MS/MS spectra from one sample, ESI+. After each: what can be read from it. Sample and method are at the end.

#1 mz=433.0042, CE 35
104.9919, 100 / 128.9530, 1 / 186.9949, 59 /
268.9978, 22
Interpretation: Reads as salt cluster ion (C10H15O10Na6+). RT = 7.8 min

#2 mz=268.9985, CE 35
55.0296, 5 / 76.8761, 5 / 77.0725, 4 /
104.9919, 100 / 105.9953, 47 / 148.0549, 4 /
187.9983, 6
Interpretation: Reads as salt cluster ion (C6H9O6Na4+). RT = 7.8 min

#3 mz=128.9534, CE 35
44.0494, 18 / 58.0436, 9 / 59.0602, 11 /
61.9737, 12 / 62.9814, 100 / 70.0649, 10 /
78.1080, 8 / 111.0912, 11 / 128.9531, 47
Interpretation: Formula: undetermined. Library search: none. RT = 7.7 min

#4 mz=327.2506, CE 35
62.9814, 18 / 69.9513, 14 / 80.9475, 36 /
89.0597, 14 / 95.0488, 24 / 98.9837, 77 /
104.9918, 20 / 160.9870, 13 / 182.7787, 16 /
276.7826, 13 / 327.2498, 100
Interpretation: Small ions: 95.0488 C6H7O+, 89.0597 C4H9O2+. Formula: undetermined. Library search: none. RT = 7.8 min

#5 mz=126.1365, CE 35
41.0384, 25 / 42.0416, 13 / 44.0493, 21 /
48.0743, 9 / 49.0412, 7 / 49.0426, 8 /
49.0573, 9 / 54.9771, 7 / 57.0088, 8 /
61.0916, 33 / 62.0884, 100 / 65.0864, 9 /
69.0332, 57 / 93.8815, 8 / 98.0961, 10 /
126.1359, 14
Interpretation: Formula: undetermined. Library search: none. RT = 7.8 min

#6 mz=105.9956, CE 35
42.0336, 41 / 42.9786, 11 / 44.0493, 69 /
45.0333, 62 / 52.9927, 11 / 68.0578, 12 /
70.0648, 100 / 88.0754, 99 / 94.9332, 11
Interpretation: Small ions: 42.0336 C2H4N+. Formula: undetermined. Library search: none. RT = 7.8 min

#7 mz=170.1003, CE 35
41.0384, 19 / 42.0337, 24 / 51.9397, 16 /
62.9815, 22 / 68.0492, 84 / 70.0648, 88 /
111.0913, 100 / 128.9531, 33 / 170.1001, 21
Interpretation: Small ions: 70.0648 C4H8N+, 68.0492 C4H6N+, 42.0337 C2H4N+, 41.0384 C3H5+. Formula: undetermined. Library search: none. RT = 7.9 min

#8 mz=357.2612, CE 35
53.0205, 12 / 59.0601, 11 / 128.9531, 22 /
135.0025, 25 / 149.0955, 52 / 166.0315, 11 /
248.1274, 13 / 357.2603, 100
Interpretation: Small ions: 149.0955 C10H13O+, 59.0601 C2H7N2+. Formula: undetermined. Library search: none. RT = 7.8 min

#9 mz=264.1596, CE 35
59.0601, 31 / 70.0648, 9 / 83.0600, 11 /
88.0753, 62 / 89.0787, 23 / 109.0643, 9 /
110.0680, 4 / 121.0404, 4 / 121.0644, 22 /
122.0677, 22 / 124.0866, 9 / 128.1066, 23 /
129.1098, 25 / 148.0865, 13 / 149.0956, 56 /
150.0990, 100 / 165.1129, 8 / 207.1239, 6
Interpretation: Likely formula C15H21NO3 ([M+H]+, ion C15H22NO3+). Some main peaks are unassigned, so the spectrum may be mixed. RT = 7.8 min

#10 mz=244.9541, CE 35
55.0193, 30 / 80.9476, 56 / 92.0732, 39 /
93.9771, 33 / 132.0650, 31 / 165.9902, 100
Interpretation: Reads as salt cluster ion (C4H6O4ClNa4+). A better scan would help confirm this. RT = 7.7 min

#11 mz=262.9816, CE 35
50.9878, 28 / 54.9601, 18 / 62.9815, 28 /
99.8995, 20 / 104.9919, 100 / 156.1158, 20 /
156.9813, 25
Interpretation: Reads as inorganic or metal-containing ion. RT = 7.9 min

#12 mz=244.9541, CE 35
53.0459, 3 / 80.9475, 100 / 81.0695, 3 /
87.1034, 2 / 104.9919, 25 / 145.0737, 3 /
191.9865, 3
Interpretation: Reads as salt cluster ion (C4H6O4ClNa4+). A better scan would help confirm this. RT = 7.8 min

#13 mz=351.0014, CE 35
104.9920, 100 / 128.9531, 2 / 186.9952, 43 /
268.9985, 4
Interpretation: Reads as salt cluster ion (C8H12O8Na5+). RT = 7.8 min

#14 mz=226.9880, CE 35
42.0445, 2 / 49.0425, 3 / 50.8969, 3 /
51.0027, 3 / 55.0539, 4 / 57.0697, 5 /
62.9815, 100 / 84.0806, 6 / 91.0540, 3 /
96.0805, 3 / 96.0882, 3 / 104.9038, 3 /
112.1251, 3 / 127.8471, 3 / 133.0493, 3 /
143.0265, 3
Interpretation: Reads as inorganic or metal-containing ion. RT = 7.8 min

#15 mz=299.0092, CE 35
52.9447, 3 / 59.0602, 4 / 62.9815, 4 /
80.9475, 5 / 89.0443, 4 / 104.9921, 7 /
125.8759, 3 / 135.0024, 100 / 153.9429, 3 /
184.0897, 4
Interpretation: Formula candidates: C7H12N2O7PS+ (52% of fragment height). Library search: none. RT = 7.8 min

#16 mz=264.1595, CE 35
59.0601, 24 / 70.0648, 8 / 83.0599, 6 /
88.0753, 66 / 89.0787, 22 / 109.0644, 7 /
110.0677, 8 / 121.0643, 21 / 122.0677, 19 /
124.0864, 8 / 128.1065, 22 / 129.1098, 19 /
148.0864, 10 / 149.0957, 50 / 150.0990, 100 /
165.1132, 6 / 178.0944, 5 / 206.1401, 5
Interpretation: Likely formula C15H21NO3 ([M+H]+, ion C15H22NO3+). Some main peaks are unassigned, so the spectrum may be mixed. RT = 7.9 min

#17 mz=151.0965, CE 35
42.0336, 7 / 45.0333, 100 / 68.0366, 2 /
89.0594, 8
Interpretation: [M+H]+ of C6H14O4, probably Triethylene glycol, OCCOCCOCCO. RT = 7.8 min.
Candidates for C6H14O4 [M+H]+, with the chance of each: Triethylene glycol, OCCOCCOCCO, p=77% | other, p=23%
Peaks: 45.0333 C2H5O+ | 89.0594 C4H9O2+ from *CCOCCO

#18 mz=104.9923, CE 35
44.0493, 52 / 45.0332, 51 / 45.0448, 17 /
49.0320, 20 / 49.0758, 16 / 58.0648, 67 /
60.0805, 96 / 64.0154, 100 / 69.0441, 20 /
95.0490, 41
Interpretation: Formula: undetermined. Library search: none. RT = 7.8 min

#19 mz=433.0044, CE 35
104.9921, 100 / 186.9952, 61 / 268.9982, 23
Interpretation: Reads as salt cluster ion (C10H15O10Na6+). RT = 7.7 min

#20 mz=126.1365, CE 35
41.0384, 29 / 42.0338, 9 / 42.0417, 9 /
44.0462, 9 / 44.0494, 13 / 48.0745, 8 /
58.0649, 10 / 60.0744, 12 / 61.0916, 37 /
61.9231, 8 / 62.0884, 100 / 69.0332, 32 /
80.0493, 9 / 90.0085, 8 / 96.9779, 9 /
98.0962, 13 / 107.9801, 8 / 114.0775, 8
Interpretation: Formula: undetermined. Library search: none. RT = 7.8 min

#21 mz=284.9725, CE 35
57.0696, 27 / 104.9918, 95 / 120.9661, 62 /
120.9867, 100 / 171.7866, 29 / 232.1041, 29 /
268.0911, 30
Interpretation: Reads as salt cluster ion (C4H9O8PNa3+). RT = 7.7 min

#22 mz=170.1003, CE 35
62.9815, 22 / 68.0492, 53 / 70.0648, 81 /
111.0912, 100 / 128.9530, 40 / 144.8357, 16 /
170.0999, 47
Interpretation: Small ions: 70.0648 C4H8N+, 68.0492 C4H6N+. Formula: undetermined. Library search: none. RT = 7.7 min

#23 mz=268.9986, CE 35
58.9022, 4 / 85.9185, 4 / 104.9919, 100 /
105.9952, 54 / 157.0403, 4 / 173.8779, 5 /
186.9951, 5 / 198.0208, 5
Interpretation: Reads as salt cluster ion (C6H9O6Na4+). RT = 7.8 min

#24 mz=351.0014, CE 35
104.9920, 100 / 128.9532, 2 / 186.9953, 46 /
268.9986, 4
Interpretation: Reads as salt cluster ion (C8H12O8Na5+). RT = 7.7 min

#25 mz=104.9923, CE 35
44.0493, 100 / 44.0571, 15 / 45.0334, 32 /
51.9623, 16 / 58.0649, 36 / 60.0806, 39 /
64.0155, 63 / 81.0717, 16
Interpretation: Formula: undetermined. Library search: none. RT = 7.7 min

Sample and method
Organism: Homo sapiens
MS platform: Thermo Orbitrap Fusion Lumos Tribrid
Material: bone marrow serum
Treatment: CD19 CAR T cell therapy
Method: HILIC positive
Time: day 28 after CAR T infusion
Clinical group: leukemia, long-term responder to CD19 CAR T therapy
Run details: outcome: Long-term responders
Data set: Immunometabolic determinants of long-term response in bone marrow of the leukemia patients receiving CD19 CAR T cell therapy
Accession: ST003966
